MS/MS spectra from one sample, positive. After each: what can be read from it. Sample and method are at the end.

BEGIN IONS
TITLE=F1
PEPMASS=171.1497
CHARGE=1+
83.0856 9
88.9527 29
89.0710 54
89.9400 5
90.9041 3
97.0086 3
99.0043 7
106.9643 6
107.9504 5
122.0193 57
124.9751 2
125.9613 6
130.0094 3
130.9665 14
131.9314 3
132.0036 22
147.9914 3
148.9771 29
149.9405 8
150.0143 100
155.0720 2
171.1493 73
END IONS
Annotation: Best ion formula, uncertain: C9H19N2O+. The call may need more than this one scan. Much of the strong signal is not assigned to this ion. Eluted at 3.0 min.

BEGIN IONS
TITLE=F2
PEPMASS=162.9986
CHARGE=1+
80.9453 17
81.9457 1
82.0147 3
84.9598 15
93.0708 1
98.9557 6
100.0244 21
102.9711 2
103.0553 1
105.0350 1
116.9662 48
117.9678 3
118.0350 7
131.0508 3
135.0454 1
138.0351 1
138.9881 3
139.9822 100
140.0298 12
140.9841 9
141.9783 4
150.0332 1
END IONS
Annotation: Reads as inorganic or metal-containing ion. Eluted at 3.0 min.

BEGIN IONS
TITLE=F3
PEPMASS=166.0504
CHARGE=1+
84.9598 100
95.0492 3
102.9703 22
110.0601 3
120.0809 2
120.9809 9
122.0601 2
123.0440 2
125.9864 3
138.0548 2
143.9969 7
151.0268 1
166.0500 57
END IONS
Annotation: Reads as calcium adduct ion (CaC2H12N3O3+). Eluted at 3.0 min.

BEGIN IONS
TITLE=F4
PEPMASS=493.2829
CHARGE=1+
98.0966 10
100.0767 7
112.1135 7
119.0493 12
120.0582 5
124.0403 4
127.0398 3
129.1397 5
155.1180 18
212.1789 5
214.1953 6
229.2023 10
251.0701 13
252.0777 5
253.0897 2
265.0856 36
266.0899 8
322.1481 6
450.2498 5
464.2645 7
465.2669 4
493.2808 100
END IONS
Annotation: Fragment formulas: 265.0856 C17H13O3+, 251.0701 C16H11O3+, 155.1180 C8H15N2O+. [M+H]+ of C28H36N4O4; a weak lead is O=C1C2c3cc(ccc3OC2c2ccc(O)cc2)C2CC(O)=NCCCN1CCCCNCCCN2 or something close to it. Eluted at 3.1 min.
Possible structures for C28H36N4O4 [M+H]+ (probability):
- O=C1C2c3cc(ccc3OC2c2ccc(O)cc2)C2CC(O)=NCCCN1CCCCNCCCN2 (0.37)
- O=C1CC2NCCCCNCCCN(CCCN1)C(=O)C1c3cc2ccc3OC1c1ccc(O)cc1 (0.08)
- O=C1CC2NCCCNCCCCN(CCCN1)C(=O)C=Cc1ccc(O)c(c1)Oc1ccc2cc1 (0.08)
- O=C1CC2NCCCNCCCCN(CCCN1)C(=O)C1c3c(cccc32)OC1c1ccc(O)cc1 (0.06)
- not listed (0.41)

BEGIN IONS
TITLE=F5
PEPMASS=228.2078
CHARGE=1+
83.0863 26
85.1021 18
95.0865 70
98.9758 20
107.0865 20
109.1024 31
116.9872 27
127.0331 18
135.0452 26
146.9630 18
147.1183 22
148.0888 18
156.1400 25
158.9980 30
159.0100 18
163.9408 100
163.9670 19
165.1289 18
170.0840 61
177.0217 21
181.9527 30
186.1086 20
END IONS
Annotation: Best ion formula, uncertain: C12H26N3O+. This scan alone may not settle the call. Eluted at 3.1 min.

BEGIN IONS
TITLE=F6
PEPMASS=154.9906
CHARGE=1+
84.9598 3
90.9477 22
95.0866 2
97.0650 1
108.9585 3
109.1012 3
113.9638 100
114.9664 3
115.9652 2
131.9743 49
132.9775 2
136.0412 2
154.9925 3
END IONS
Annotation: Reads as inorganic or metal-containing ion. Eluted at 3.1 min.

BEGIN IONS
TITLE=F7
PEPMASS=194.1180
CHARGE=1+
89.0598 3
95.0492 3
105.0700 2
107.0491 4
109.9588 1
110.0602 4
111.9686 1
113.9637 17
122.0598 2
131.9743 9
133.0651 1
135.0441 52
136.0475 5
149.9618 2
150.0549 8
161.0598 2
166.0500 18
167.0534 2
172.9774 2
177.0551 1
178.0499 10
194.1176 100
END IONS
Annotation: Fragments: 150.0549 C8H8NO2+, 135.0441 C8H7O2+, 107.0491 C7H7O+. Ion C11H16NO2+, likely [M+H]+ of C11H15NO2; structure open. Eluted at 3.1 min.

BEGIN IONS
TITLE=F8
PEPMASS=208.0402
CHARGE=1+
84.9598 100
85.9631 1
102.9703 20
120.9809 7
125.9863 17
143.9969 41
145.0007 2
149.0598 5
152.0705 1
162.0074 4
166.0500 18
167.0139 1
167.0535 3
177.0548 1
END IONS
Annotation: Reads as calcium adduct ion (CaC7H10N3O2+). This scan alone may not settle the call. Eluted at 3.1 min.

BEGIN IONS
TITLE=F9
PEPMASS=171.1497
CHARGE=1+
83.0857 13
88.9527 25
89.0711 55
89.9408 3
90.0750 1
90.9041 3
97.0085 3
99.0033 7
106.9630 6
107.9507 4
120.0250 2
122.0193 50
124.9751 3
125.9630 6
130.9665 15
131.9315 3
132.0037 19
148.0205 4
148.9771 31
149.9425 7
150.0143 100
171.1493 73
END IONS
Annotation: Best ion formula, uncertain: C9H19N2O+. The call may need more than this one scan. Much of the strong signal is not assigned to this ion. Eluted at 3.1 min.

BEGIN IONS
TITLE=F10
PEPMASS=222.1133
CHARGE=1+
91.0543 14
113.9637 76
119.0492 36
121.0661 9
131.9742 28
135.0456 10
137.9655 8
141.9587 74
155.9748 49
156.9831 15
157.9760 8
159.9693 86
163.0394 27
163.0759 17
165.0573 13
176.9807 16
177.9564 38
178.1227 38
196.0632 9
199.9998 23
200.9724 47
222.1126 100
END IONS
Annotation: Composition C12H16NO3+; not identified further. This scan alone may not settle the call. Much of the strong signal is not assigned to this ion. Eluted at 3.1 min.

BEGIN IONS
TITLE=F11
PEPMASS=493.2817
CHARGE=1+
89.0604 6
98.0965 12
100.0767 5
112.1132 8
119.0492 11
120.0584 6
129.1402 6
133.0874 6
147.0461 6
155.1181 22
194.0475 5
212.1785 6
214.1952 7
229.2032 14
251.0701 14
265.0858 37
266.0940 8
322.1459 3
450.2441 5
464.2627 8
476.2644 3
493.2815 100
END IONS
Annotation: Main product ions: 265.0858 C17H13O3+, 251.0701 C16H11O3+, 229.2032 C11H25N4O+, 155.1181 C8H15N2O+, 119.0492 C8H7O+, 98.0965 C6H12N+. [M+H]+ of C28H36N4O4; a weak lead is O=C1C2c3cc(ccc3OC2c2ccc(O)cc2)C2CC(O)=NCCCN1CCCCNCCCN2 or something close to it. Eluted at 3.2 min.
Possible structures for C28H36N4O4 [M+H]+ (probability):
- O=C1C2c3cc(ccc3OC2c2ccc(O)cc2)C2CC(O)=NCCCN1CCCCNCCCN2 (0.37)
- O=C1CC2NCCCCNCCCN(CCCN1)C(=O)C1c3cc2ccc3OC1c1ccc(O)cc1 (0.08)
- O=C1CC2NCCCNCCCCN(CCCN1)C(=O)C=Cc1ccc(O)c(c1)Oc1ccc2cc1 (0.08)
- O=C1CC2NCCCNCCCCN(CCCN1)C(=O)C1c3c(cccc32)OC1c1ccc(O)cc1 (0.06)
- not listed (0.41)

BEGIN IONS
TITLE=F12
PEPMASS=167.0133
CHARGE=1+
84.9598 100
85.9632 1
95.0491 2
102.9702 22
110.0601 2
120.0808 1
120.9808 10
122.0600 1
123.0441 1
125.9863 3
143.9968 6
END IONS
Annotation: Reads as inorganic or metal-containing ion. Eluted at 3.2 min.

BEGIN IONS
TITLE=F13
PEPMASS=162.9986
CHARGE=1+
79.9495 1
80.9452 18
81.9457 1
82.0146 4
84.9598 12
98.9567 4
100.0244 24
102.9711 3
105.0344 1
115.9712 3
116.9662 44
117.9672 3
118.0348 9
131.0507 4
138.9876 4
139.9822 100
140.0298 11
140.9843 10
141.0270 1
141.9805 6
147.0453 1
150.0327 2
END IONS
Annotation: Reads as inorganic or metal-containing ion. Eluted at 3.2 min.

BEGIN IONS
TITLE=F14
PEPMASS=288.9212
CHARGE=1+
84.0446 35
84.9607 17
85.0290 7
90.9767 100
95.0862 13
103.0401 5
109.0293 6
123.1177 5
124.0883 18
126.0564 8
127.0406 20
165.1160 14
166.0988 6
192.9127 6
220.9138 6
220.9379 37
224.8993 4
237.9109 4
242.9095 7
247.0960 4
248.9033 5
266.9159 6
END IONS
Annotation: Reads as inorganic or metal-containing ion. This scan alone may not settle the call. Eluted at 3.2 min.

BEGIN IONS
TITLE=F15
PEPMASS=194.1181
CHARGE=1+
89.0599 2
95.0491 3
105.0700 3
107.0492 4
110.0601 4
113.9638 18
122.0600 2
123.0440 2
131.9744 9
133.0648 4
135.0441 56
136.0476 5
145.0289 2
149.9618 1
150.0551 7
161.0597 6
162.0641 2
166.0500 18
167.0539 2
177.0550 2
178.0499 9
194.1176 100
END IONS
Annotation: Peaks explained: 150.0551 C8H8NO2+, 135.0441 C8H7O2+, 133.0648 C9H9O+, 107.0492 C7H7O+. Ion C11H16NO2+, likely [M+H]+ of C11H15NO2; structure open. Eluted at 3.2 min.

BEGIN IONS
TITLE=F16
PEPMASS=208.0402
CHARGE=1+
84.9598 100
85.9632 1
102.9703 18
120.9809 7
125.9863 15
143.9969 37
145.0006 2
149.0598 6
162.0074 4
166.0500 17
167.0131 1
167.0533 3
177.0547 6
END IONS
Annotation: Reads as calcium adduct ion (CaC7H10N3O2+). This scan alone may not settle the call. Eluted at 3.2 min.

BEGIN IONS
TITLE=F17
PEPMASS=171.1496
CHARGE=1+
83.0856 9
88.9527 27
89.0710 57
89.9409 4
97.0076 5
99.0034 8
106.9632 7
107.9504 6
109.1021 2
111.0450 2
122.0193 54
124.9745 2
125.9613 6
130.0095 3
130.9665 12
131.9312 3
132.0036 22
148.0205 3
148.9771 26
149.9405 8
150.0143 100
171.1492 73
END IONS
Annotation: Best ion formula, uncertain: C9H19N2O+. The call may need more than this one scan. Much of the strong signal is not assigned to this ion. Eluted at 3.2 min.

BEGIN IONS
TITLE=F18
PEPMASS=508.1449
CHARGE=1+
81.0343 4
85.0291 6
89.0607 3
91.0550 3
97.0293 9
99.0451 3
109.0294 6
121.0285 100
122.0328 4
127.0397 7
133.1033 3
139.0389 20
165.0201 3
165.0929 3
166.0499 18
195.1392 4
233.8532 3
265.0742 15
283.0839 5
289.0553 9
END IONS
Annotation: Fragment formulas: 139.0389 C7H7O3+, 121.0285 C7H5O2+. Ion C23H26NO12+, likely [M+H]+ of C23H25NO12; structure open. Eluted at 3.2 min.

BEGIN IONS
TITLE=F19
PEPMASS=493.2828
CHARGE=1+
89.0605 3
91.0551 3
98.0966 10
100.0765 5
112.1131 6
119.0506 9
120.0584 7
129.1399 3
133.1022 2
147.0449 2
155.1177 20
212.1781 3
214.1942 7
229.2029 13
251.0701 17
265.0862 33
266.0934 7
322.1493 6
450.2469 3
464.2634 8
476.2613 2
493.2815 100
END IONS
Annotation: Fragments: 265.0862 C17H13O3+, 251.0701 C16H11O3+, 155.1177 C8H15N2O+. [M+H]+ of C28H36N4O4; a weak lead is O=C1C2c3cc(ccc3OC2c2ccc(O)cc2)C2CC(O)=NCCCN1CCCCNCCCN2 or something close to it. Class: 2-arylbenzofuran flavonoids. Eluted at 3.2 min.
Possible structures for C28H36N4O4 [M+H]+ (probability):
- O=C1C2c3cc(ccc3OC2c2ccc(O)cc2)C2CC(O)=NCCCN1CCCCNCCCN2 (0.35)
- O=C1CC2NCCCNCCCCN(CCCN1)C(=O)C=Cc1ccc(O)c(c1)Oc1ccc2cc1 (0.12)
- O=C1CC2NCCCNCCCCN(CCCN1)C(=O)C1c3c(cccc32)OC1c1ccc(O)cc1 (0.11)
- O=C1CC2NCCCCNCCCN(CCCN1)C(=O)C1c3cc2ccc3OC1c1ccc(O)cc1 (0.06)
- not listed (0.36)

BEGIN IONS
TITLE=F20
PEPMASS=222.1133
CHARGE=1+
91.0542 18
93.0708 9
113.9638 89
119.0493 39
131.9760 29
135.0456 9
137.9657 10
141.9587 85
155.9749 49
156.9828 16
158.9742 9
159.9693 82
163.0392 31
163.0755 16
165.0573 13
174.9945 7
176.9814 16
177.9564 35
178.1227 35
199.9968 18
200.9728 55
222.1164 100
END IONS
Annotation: Neutral losses: CO2 to 178.1227, C3H9N to 163.0392, C5H7NO3 to 93.0708. Fragments with one fitting formula: 91.0542 C7H7+. Eluted at 3.2 min.

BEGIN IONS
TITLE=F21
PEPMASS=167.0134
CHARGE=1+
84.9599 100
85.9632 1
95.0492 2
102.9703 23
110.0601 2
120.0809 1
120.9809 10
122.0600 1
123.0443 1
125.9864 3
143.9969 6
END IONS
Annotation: Reads as inorganic or metal-containing ion. Eluted at 3.3 min.

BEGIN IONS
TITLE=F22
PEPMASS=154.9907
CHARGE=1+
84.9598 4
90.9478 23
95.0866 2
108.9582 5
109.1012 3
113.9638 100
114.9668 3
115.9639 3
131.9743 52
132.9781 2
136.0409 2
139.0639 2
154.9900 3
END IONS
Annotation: Reads as inorganic or metal-containing ion. Eluted at 3.3 min.

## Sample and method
Source: Zea mays
Acquired on: Q-Exactive
Preparation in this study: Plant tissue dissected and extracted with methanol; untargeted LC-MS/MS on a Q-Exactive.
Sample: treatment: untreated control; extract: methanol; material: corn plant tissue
Dataset: Corn-Bacillus Interaction V
